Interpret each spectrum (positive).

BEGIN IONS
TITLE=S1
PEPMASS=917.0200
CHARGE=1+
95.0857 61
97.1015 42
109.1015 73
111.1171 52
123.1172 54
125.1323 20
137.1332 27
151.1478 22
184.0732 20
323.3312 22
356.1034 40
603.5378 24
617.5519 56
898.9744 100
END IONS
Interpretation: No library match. No formula scored well. Small ions: 151.1478 C11H19+, 137.1332 C10H17+, 125.1323 C9H17+, 123.1172 C9H15+, 111.1171 C8H15+, 109.1015 C8H13+, 97.1015 C7H13+, 95.0857 C7H11+. Elutes at 4454 s.

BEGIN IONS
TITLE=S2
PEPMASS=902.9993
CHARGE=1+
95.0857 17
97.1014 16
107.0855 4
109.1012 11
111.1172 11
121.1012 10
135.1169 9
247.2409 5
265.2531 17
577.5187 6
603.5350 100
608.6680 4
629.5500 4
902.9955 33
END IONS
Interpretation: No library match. No formula scored well. Small ions: 135.1169 C10H15+, 121.1012 C9H13+, 111.1172 C8H15+, 109.1012 C8H13+, 97.1014 C7H13+, 95.0857 C7H11+. Elutes at 4458 s.

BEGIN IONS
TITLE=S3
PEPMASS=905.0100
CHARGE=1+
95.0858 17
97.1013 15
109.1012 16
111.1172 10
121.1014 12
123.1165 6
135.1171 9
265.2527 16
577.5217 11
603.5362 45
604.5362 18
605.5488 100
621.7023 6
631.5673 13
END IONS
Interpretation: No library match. No formula scored well. Small ions: 135.1171 C10H15+, 123.1165 C9H15+, 121.1014 C9H13+, 111.1172 C8H15+, 109.1012 C8H13+, 97.1013 C7H13+, 95.0858 C7H11+. Elutes at 4459 s.

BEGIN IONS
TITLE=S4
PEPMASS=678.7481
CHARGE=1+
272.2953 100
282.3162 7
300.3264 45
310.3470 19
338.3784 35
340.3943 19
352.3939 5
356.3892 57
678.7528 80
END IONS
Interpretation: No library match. Candidate ion formulas, none certain: C46H96NO+ 0.61. If C46H96NO+: peaks explained: 356.3892 C23H50NO+, 352.3939 C24H50N+, 340.3943 C23H50N+, 338.3784 C23H48N+, 310.3470 C21H44N+, 300.3264 C19H42NO+, 282.3162 C19H40N+, 272.2953 C17H38NO+. Elutes at 4463 s.

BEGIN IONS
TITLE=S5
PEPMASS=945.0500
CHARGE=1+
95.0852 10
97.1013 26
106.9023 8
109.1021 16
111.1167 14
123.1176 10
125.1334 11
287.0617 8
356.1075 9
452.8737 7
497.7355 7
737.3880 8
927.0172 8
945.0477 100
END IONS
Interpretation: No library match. No formula scored well. Small ions: 125.1334 C9H17+, 123.1176 C9H15+, 111.1167 C8H15+, 109.1021 C8H13+, 97.1013 C7H13+, 95.0852 C7H11+. Elutes at 4481 s.

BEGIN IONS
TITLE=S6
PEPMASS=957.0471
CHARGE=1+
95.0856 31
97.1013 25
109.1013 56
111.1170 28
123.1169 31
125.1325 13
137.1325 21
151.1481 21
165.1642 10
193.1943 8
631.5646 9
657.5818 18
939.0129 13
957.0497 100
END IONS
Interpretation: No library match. No formula scored well. Small ions: 165.1642 C12H21+, 151.1481 C11H19+, 137.1325 C10H17+, 125.1325 C9H17+, 123.1169 C9H15+, 111.1170 C8H15+, 109.1013 C8H13+, 97.1013 C7H13+, 95.0856 C7H11+. Elutes at 4484 s.

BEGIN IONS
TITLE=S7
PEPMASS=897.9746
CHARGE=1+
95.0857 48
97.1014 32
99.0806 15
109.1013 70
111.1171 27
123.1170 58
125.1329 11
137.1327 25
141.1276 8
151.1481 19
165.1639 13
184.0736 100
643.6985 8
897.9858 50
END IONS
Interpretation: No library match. No formula scored well. Small ions: 165.1639 C12H21+, 151.1481 C11H19+, 141.1276 C9H17O+, 137.1327 C10H17+, 125.1329 C9H17+, 123.1170 C9H15+, 111.1171 C8H15+, 109.1013 C8H13+, 99.0806 C6H11O+, 97.1014 C7H13+, 95.0857 C7H11+. Elutes at 4488 s.

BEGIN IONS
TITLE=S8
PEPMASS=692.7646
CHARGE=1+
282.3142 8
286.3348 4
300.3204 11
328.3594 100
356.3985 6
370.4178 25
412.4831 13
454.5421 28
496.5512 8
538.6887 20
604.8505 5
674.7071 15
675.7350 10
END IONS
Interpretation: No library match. Candidate ion formulas, none certain: C47H98NO+ 0.12. Elutes at 4490 s.

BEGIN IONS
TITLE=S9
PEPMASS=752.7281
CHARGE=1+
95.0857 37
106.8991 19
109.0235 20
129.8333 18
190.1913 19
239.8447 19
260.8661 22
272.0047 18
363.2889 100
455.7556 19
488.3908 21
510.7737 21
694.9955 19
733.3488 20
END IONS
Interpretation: Ion formula probably C51H94NO2+. Elutes at 4498 s.

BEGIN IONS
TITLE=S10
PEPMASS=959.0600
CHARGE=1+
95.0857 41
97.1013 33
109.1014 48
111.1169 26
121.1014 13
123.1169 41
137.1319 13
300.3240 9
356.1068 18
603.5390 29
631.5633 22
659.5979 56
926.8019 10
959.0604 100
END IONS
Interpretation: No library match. No formula scored well. Small ions: 137.1319 C10H17+, 123.1169 C9H15+, 121.1014 C9H13+, 111.1169 C8H15+, 109.1014 C8H13+, 97.1013 C7H13+, 95.0857 C7H11+. Elutes at 4500 s.

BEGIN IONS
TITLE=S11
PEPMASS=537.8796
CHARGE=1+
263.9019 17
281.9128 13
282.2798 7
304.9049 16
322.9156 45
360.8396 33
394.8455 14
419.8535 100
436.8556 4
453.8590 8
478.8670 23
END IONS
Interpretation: Reads as inorganic or metal-containing ion. Elutes at 4510 s.

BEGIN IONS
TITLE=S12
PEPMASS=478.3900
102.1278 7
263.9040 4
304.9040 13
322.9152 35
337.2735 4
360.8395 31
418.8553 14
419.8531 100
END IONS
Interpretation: Ion formula probably C29H52NO4+. A better scan would help confirm this. Much of the strong signal is not assigned to this ion. Elutes at 4515 s.

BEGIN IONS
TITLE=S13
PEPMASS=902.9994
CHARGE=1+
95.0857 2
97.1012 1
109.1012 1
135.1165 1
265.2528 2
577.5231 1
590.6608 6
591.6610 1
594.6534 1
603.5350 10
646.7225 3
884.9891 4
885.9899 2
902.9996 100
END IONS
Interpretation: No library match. No formula scored well. Precursor loses H2O to 884.9891. Small ions: 135.1165 C10H15+, 109.1012 C8H13+, 97.1012 C7H13+, 95.0857 C7H11+. Elutes at 4519 s.

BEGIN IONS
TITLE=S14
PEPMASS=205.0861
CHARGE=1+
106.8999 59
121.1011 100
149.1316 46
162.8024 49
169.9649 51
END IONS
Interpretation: Ion formula probably C12H13O3+. Elutes at 4521 s.

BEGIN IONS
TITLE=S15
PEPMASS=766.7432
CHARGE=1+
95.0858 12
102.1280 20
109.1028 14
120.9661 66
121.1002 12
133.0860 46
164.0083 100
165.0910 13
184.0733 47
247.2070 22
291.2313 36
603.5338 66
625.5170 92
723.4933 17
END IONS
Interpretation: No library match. No formula scored well. Small ions: 102.1280 C6H16N+, 95.0858 C7H11+. Elutes at 4533 s.

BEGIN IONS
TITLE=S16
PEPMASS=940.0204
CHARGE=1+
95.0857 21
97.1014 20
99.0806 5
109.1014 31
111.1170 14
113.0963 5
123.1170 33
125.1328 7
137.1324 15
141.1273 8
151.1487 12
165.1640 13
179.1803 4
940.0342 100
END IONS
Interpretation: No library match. No formula scored well. Small ions: 165.1640 C12H21+, 151.1487 C11H19+, 137.1324 C10H17+, 125.1328 C9H17+, 123.1170 C9H15+, 113.0963 C7H13O+, 111.1170 C8H15+, 109.1014 C8H13+, 99.0806 C6H11O+, 97.1014 C7H13+, 95.0857 C7H11+. Elutes at 4542 s.

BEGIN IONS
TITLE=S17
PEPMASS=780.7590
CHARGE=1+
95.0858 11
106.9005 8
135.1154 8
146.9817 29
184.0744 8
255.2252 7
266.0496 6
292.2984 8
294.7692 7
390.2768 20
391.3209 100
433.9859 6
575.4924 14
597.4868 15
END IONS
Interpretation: Ion formula probably C53H98NO2+. A better scan would help confirm this. Elutes at 4550 s.

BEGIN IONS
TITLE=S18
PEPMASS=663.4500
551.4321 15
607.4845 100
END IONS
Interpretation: The ion is C42H64O4P+. A better scan would help confirm this. Elutes at 4552 s.

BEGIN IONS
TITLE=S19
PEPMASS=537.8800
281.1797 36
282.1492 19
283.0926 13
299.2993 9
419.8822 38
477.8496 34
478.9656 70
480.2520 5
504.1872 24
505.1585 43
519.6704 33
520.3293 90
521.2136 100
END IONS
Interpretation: Reads as inorganic or metal-containing ion. A better scan would help confirm this. Elutes at 4570 s.

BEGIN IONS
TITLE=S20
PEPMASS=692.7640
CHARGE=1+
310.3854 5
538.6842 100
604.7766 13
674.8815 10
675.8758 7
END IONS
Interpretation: Reads as inorganic or metal-containing ion. A better scan would help confirm this. Elutes at 4577 s.

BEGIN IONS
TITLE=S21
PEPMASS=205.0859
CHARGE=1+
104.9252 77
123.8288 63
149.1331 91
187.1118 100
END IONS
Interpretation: Ion formula probably C12H13O3+. Elutes at 4583 s.

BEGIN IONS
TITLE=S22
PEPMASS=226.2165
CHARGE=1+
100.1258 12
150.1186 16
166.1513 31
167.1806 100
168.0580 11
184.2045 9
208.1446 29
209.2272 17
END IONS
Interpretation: Ion formula probably C14H28NO+. Elutes at 4591 s.

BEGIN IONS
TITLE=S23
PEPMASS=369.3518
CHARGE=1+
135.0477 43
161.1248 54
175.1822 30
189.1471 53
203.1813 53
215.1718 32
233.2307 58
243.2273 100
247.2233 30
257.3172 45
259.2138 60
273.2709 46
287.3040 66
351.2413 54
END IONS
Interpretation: The ion is C27H45+. A better scan would help confirm this. Much of the strong signal is not assigned to this ion. Elutes at 4602 s.

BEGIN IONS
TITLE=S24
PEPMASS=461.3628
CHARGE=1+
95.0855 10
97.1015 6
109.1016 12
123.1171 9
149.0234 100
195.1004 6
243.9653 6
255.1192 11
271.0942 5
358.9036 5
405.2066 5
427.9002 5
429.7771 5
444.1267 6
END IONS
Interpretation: Likely formula C29H48O4 ([M+H]+, ion C29H49O4+). Elutes at 4605 s.
Structure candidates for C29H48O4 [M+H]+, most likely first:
  1-O-decyl 2-O-undecyl benzene-1,2-dicarboxylate, CCCCCCCCCCCOC(=O)c1ccccc1C(=O)OCCCCCCCCCC (19%)
  2-henicosoxycarbonylbenzoic acid, CCCCCCCCCCCCCCCCCCCCCOC(=O)c1ccccc1C(=O)O (7%)
  1-O-decyl 2-O-(9-methyldecyl) benzene-1,2-dicarboxylate, CCCCCCCCCCOC(=O)c1ccccc1C(=O)OCCCCCCCCC(C)C (3%)
  none of these (71%)
Peaks:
  149.0234 C8H5O3+
  123.1171 C9H15+
  109.1016 C8H13+
  97.1015 C7H13+
  95.0855 C7H11+

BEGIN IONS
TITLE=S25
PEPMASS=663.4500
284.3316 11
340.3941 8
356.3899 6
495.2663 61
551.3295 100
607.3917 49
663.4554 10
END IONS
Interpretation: Likely Tris(2,4-di-tert-butylphenyl)phosphate, CC(C)(C)c1ccc(OP(=O)(Oc2ccc(C(C)(C)C)cc2C(C)(C)C)Oc2ccc(C(C)(C)C)cc2C(C)(C)C)c(C(C)(C)C)c1 (C42H63O4P, [M+H]+). Elutes at 4613 s.
Structure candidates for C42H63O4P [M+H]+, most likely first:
  Tris(2,4-di-tert-butylphenyl)phosphate, CC(C)(C)c1ccc(OP(=O)(Oc2ccc(C(C)(C)C)cc2C(C)(C)C)Oc2ccc(C(C)(C)C)cc2C(C)(C)C)c(C(C)(C)C)c1 (78%)
  tris(3,5-ditert-butylphenyl) phosphate, CC(C)(C)c1cc(OP(=O)(Oc2cc(C(C)(C)C)cc(C(C)(C)C)c2)Oc2cc(C(C)(C)C)cc(C(C)(C)C)c2)cc(C(C)(C)C)c1 (4%)
  none of these (18%)
Peaks:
  663.4554 C42H64O4P+ precursor
  607.3917 C38H56O4P+ (C4H8 lost)
  551.3295 C34H48O4P+
  495.2663 C30H40O4P+

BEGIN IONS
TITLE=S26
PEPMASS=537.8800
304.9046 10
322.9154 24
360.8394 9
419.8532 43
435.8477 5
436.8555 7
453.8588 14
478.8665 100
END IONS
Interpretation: Reads as inorganic or metal-containing ion. Elutes at 4634 s.

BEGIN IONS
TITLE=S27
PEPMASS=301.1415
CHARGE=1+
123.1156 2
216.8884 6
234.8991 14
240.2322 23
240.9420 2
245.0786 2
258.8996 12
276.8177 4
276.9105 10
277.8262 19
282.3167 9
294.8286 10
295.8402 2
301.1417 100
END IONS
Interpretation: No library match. No formula scored well. Precursor loses C4H8 to 245.0786. Elutes at 4675 s.

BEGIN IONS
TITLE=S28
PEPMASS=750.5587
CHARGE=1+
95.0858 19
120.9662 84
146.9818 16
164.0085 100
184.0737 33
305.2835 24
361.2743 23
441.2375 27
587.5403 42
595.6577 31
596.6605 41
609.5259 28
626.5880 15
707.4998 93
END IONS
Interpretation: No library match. No formula scored well. Small ions: 95.0858 C7H11+. Elutes at 4686 s.

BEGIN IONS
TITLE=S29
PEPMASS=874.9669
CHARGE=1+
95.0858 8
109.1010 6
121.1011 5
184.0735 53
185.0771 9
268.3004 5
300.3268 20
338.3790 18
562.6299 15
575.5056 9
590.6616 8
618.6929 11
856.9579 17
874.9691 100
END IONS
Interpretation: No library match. No formula scored well. Precursor loses H2O to 856.9579. Small ions: 121.1011 C9H13+, 109.1010 C8H13+, 95.0858 C7H11+. Elutes at 4688 s.

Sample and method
Species: Homo sapiens
Instrument: LTQ Orbitrap Velos
Material: primary human airway epithelial cells
Extract: MPLEx chloroform/methanol, lipid phase
Time: 36 h
Method: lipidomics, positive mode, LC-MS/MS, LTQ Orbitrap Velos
Treatment: mock infection
Data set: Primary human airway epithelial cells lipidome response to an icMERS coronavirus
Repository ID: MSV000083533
